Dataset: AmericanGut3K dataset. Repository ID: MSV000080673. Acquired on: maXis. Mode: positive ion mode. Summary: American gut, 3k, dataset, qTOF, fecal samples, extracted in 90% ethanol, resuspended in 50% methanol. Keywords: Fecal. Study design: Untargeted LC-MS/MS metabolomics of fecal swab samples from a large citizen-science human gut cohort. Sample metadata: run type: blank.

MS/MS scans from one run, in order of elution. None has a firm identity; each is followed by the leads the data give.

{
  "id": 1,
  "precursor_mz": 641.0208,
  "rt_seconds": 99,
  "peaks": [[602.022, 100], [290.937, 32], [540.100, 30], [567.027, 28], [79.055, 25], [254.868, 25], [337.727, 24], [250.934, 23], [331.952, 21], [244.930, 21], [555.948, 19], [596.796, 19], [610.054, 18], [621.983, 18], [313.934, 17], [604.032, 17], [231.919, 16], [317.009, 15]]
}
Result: Fragments with one fitting formula: 79.055 C6H7+.

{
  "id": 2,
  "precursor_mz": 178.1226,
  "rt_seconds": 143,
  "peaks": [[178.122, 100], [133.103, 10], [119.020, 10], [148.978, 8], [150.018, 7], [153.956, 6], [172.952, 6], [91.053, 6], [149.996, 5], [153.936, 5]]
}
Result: Best ion formula, uncertain: C11H16NO+.

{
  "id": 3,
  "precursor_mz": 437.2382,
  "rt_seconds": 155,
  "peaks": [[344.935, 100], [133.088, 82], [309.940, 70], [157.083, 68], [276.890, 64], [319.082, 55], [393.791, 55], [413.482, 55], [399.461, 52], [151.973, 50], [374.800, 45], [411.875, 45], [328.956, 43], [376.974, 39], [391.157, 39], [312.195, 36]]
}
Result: Best ion formula, uncertain: C18H38NaO10+. This ion alone may not settle the call.

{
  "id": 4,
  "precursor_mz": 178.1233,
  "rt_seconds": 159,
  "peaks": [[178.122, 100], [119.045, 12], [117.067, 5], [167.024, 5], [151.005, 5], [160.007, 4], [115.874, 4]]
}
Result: Ion formula C11H16NO+; adduct and structure open. A better scan would help confirm this.

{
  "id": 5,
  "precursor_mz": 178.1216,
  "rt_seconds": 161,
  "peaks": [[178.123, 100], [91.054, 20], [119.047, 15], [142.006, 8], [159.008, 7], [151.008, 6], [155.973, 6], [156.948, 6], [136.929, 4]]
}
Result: Best ion formula, uncertain: C11H16NO+.

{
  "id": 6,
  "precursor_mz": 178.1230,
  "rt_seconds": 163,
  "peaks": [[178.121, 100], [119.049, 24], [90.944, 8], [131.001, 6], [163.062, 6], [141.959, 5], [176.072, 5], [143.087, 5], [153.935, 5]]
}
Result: Best ion formula, uncertain: C11H16NO+.

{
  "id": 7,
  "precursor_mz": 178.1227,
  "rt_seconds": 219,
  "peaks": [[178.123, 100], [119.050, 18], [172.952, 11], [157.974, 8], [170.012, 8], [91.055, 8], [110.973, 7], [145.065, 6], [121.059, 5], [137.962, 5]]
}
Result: Ion formula C11H16NO+; adduct and structure open.

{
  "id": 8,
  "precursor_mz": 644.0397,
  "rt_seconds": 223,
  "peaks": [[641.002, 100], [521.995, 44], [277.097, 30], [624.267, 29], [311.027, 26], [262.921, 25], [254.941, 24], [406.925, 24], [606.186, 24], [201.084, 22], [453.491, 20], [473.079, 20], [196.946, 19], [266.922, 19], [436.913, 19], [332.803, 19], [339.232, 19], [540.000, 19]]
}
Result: Best ion formula, uncertain: C23H25BrCl2N7O6+. A better scan would help confirm this. (p = 0.56)

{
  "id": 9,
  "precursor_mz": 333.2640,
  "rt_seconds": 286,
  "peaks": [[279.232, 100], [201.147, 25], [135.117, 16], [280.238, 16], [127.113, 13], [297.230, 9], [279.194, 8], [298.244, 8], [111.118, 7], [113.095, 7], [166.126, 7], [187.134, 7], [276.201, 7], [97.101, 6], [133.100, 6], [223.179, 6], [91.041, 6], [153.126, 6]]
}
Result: C18H37O5+; most likely C18H36O5 as [M+H]+. No structure assigned. (p = 0.81).
Peak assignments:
- 279.232 C18H31O2+
- 187.134 C10H19O3+
- 153.126 C10H17O+
- 135.117 C10H15+
- 133.100 C10H13+
- 97.101 C7H13+

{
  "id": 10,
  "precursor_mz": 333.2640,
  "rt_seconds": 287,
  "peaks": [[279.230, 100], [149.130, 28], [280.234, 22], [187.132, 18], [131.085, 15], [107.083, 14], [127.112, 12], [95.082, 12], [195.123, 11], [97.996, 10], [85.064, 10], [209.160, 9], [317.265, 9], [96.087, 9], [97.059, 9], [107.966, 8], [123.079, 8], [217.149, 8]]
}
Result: Best ion formula, uncertain: C18H37O5+. Class: Fatty Acyls. (p = 0.50).
Structure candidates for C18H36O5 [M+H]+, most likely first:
- Isophloionolic acid, O=C(O)CCCCCCCC(O)C(O)CCCCCCCCO: 10%
- 9,10,12-trihydroxyoctadecanoic acid, CCCCCCC(O)CC(O)C(O)CCCCCCCC(=O)O: 4%
- 9,10,13-trihydroxystearic acid, CCCCCC(O)CCC(O)C(O)CCCCCCCC(=O)O: 4%
- other: 82%
Peak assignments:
- 279.230 C18H31O2+
- 195.123 C8H19O5+
- 187.132 C10H19O3+
- 131.085 C10H11+
- 127.112 C8H15O+
- 85.064 C5H9O+

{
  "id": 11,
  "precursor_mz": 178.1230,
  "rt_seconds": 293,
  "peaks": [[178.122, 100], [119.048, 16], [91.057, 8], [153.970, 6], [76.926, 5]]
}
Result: Ion formula C11H16NO+; adduct and structure open.

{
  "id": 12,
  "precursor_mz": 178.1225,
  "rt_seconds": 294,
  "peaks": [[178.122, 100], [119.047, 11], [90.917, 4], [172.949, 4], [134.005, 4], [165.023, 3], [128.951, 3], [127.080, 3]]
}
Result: Best ion formula, uncertain: C11H16NO+.

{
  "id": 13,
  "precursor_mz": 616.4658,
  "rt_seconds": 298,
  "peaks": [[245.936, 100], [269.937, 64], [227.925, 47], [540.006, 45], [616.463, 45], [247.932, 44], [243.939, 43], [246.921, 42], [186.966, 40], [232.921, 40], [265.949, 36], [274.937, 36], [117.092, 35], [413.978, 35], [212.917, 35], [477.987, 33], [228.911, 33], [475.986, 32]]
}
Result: Best ion formula, uncertain: C30H66NO11+. A better scan would help confirm this. Some main peaks are unassigned, so the spectrum may be mixed.

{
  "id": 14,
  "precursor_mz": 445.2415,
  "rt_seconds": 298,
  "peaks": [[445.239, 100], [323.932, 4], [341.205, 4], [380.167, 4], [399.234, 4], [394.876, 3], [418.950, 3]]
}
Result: Best ion formula, uncertain: C20H38NaO9+. A better scan would help confirm this.

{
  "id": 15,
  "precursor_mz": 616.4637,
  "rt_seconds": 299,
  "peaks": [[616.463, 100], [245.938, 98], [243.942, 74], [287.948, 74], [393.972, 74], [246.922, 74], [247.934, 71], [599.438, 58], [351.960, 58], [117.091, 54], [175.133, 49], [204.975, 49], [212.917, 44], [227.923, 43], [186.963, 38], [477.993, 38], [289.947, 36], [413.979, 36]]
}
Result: Best ion formula, uncertain: C30H66NO11+. A better scan would help confirm this. Some main peaks are unassigned, so the spectrum may be mixed.

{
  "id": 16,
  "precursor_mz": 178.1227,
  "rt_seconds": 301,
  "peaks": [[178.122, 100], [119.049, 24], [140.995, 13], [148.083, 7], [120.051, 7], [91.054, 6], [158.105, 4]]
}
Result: Ion formula C11H16NO+; adduct and structure open.

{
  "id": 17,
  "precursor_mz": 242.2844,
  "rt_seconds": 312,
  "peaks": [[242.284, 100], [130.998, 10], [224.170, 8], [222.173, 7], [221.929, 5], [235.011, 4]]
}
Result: Ion formula C16H36N+; adduct and structure open.

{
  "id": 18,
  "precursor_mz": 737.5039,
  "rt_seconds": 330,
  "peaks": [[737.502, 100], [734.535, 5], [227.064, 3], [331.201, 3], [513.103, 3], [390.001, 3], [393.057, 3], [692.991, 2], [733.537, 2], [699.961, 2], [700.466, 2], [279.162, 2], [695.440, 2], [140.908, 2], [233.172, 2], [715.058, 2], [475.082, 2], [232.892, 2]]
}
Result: Best ion formula, uncertain: C36H74NaO13+. This ion alone may not settle the call.

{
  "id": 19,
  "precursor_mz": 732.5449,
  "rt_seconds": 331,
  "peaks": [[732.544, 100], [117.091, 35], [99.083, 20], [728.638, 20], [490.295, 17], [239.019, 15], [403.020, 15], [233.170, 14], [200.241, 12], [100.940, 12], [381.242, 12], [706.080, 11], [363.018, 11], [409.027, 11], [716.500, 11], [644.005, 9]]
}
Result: Best ion formula, uncertain: C36H78NO13+. A better scan would help confirm this.

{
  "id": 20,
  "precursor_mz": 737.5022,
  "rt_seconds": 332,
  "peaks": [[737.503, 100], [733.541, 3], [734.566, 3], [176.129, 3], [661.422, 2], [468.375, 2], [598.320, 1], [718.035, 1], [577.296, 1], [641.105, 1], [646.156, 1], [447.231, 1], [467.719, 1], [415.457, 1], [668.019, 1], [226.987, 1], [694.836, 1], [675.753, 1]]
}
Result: Ion formula C36H74NaO13+; adduct and structure open. This ion alone may not settle the call.

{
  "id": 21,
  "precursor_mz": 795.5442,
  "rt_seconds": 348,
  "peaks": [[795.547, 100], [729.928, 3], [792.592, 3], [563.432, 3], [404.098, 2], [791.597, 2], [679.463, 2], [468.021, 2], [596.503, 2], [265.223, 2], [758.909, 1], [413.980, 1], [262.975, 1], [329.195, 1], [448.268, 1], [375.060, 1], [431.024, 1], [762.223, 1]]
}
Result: Best ion formula, uncertain: C39H80NaO14+. This ion alone may not settle the call.

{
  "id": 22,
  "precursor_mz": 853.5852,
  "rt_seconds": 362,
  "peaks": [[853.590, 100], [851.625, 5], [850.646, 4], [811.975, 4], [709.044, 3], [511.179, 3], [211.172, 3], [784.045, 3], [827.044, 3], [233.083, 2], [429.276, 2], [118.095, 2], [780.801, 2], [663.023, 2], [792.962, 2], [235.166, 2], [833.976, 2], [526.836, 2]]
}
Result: Best ion formula, uncertain: C42H86NaO15+. This ion alone may not settle the call.

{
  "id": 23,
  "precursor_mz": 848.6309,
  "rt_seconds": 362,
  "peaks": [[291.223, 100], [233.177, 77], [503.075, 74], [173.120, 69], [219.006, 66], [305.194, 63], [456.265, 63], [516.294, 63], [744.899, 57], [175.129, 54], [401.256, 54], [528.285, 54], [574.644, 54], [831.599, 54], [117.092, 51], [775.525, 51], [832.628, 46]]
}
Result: Best ion formula, uncertain: C42H90NO15+. A better scan would help confirm this.

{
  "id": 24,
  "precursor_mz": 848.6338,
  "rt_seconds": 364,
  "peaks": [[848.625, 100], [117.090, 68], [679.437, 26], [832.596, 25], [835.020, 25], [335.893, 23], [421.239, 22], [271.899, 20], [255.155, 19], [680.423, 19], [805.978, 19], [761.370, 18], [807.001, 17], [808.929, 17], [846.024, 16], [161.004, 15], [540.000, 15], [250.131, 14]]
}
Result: Ion formula C42H90NO15+; adduct and structure open. A better scan would help confirm this.

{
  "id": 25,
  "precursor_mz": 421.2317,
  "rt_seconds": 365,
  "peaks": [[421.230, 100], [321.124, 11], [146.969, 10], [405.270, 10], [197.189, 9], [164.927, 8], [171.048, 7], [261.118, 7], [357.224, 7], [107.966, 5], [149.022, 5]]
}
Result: Ion formula C18H39NaO7P+; adduct and structure open. A better scan would help confirm this.
